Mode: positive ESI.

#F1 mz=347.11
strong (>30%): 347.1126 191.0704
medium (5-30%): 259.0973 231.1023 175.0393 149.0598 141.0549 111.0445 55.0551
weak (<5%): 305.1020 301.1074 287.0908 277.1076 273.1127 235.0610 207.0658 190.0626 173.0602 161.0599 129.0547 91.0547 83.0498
Low-mass fragments fit 141.0549 C7H9O3+, 129.0547 C6H9O3+, 111.0445 C6H7O2+, 91.0547 C7H7+, 83.0498 C5H7O+. Retention 3.1 min.

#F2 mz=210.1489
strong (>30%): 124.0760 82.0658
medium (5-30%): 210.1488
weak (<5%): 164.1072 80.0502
Low-mass fragments fit 124.0760 C7H10NO+, 82.0658 C5H8N+. Retention 3.1 min.

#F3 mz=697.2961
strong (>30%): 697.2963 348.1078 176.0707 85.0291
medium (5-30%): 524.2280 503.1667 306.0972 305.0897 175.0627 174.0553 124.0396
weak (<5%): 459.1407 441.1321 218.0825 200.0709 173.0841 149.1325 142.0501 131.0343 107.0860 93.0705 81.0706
Low-mass fragments fit 149.1325 C11H17+, 124.0396 C6H6NO2+, 85.0291 C4H5O2+. Retention 3.1 min.

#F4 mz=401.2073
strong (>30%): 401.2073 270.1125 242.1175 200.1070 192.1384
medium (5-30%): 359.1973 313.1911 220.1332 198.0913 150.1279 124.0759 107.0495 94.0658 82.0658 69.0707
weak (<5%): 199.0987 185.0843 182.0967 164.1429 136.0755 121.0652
Low-mass fragments fit 150.1279 C10H16N+, 124.0759 C7H10NO+, 107.0495 C7H7O+, 94.0658 C6H8N+, 82.0658 C5H8N+. Retention 3.1 min.

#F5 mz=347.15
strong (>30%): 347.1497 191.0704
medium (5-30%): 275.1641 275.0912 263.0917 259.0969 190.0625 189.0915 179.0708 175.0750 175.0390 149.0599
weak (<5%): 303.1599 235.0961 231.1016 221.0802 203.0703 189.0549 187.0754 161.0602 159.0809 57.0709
No annotation. Retention 3.2 min.

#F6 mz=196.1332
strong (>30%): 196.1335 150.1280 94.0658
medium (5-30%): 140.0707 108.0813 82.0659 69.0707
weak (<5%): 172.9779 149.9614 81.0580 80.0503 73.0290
Low-mass fragments fit 150.1280 C10H16N+, 140.0707 C7H10NO2+, 108.0813 C7H10N+, 94.0658 C6H8N+. Retention 3.2 min.

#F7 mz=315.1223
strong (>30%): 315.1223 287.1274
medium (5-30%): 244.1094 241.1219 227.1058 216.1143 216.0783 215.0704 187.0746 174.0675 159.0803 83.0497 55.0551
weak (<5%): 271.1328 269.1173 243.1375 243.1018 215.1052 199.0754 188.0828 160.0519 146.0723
Low-mass fragments fit 83.0497 C5H7O+. Retention 3.2 min.

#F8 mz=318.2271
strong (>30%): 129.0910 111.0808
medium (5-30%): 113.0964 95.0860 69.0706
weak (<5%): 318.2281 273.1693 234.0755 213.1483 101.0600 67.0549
Low-mass fragments fit 129.0910 C7H13O2+, 113.0964 C7H13O+, 111.0808 C7H11O+, 95.0860 C7H11+. Retention 3.2 min.

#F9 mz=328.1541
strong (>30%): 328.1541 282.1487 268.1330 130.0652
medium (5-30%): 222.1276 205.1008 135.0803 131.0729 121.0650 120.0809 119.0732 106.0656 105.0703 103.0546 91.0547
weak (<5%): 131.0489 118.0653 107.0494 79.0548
Low-mass fragments fit 135.0803 C9H11O+, 130.0652 C9H8N+, 121.0650 C8H9O+, 120.0809 C8H10N+, 106.0656 C7H8N+, 105.0703 C8H9+, 103.0546 C8H7+, 91.0547 C7H7+. Often a marker: 130.0652 (indole methylene), 120.0809 (phenylalanine immonium); isomers are possible. Retention 3.2 min.

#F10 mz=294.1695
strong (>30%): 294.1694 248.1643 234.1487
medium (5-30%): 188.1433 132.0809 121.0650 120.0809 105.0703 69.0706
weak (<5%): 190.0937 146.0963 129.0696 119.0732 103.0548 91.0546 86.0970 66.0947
Low-mass fragments fit 132.0809 C9H10N+, 121.0650 C8H9O+, 120.0809 C8H10N+, 105.0703 C8H9+. Often a marker: 120.0809 (phenylalanine immonium); isomers are possible. Retention 3.3 min.

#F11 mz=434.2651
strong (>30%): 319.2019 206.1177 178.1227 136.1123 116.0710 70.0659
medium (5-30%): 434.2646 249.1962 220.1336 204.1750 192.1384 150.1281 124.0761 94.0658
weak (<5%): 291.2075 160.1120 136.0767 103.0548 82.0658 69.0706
Low-mass fragments fit 150.1281 C10H16N+, 136.1123 C9H14N+, 124.0761 C7H10NO+, 116.0710 C5H10NO2+, 94.0658 C6H8N+. Retention 3.3 min.

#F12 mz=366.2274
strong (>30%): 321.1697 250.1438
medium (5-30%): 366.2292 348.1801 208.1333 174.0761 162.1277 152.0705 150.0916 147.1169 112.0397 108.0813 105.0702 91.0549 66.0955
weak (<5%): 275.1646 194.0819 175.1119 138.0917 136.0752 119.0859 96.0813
Low-mass fragments fit 162.1277 C11H16N+, 150.0916 C9H12NO+, 147.1169 C11H15+, 112.0397 C5H6NO2+, 108.0813 C7H10N+, 105.0702 C8H9+, 91.0549 C7H7+. Retention 3.3 min.

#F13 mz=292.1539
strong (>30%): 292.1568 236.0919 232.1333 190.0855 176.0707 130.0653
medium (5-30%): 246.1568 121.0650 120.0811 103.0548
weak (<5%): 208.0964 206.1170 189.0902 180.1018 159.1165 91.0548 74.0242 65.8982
Low-mass fragments fit 130.0653 C9H8N+, 121.0650 C8H9O+, 120.0811 C8H10N+, 103.0548 C8H7+. Often a marker: 130.0653 (indole methylene), 120.0811 (phenylalanine immonium); isomers are possible. Retention 3.4 min.

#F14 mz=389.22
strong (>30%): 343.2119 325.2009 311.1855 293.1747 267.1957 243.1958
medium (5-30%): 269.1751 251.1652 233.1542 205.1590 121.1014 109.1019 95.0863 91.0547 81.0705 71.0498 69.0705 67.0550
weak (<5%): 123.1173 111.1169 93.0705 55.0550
Low-mass fragments fit 121.1014 C9H13+, 109.1019 C8H13+, 91.0547 C7H7+, 81.0705 C6H9+, 71.0498 C4H7O+, 69.0705 C5H9+. Retention 3.5 min.

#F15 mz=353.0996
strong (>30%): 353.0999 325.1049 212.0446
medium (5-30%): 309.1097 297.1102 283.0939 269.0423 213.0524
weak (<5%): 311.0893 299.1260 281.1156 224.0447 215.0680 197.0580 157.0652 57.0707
Not annotated. Retention 3.6 min.

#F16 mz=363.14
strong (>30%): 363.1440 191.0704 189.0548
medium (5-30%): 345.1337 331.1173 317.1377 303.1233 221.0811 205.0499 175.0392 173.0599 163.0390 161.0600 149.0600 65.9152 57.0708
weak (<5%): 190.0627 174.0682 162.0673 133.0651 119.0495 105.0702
Likely calcium adduct ion: CaC8H27N4O9+. Estimated probability 0.52. Retention 3.7 min.

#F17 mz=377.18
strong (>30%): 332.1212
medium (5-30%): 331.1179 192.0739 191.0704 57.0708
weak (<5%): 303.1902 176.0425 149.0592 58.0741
Best ion formula, uncertain: C20H26NO6+. What was isolated is the M+1 isotope of that ion. Retention 3.8 min.

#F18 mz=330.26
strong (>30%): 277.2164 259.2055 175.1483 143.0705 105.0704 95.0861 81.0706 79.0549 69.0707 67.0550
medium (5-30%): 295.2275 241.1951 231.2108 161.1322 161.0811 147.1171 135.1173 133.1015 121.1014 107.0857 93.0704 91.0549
Low-mass fragments fit 121.1014 C9H13+, 107.0857 C8H11+, 105.0704 C8H9+, 95.0861 C7H11+, 93.0704 C7H9+, 91.0549 C7H7+. Often a marker: 91.0549 (benzyl or tropylium); isomers are possible. Retention 4.0 min.

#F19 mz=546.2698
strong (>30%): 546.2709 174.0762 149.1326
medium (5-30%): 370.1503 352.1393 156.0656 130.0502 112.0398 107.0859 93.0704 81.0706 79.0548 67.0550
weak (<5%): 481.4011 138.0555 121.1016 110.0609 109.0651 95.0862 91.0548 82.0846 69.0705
Low-mass fragments fit 156.0656 C7H10NO3+, 149.1326 C11H17+, 130.0502 C5H8NO3+, 121.1016 C9H13+, 112.0398 C5H6NO2+, 107.0859 C8H11+, 93.0704 C7H9+, 79.0548 C6H7+. Retention 4.0 min.

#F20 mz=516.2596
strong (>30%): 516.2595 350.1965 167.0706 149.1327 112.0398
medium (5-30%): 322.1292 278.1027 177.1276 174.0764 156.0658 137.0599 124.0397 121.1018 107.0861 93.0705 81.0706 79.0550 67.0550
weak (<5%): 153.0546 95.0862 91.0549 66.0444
Low-mass fragments fit 174.0764 C7H12NO4+, 156.0658 C7H10NO3+, 149.1327 C11H17+, 124.0397 C6H6NO2+, 121.1018 C9H13+, 112.0398 C5H6NO2+, 107.0861 C8H11+, 93.0705 C7H9+. Retention 4.1 min.

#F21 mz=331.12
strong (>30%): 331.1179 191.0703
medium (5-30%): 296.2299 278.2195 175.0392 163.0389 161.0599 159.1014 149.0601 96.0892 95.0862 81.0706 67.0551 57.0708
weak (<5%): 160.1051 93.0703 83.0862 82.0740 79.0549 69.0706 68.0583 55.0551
Low-mass fragments fit 95.0862 C7H11+, 93.0703 C7H9+, 83.0862 C6H11+. Retention 4.1 min.

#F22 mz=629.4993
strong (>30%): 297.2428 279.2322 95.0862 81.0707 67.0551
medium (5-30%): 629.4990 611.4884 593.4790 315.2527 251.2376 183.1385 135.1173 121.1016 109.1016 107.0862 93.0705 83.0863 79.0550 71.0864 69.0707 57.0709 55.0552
Low-mass fragments fit 135.1173 C10H15+, 121.1016 C9H13+, 109.1016 C8H13+, 107.0862 C8H11+, 95.0862 C7H11+, 93.0705 C7H9+. Retention 4.3 min.

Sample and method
Organism or sample type: Nigrospora oryzae
Mass spectrometer: Q Exactive Plus
Preparation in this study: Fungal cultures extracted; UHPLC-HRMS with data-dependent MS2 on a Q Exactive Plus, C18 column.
Method: UHPLC-HRMS ddMS2 C18 Q Exactive Plus
Dataset: environmental fungi dataset 01
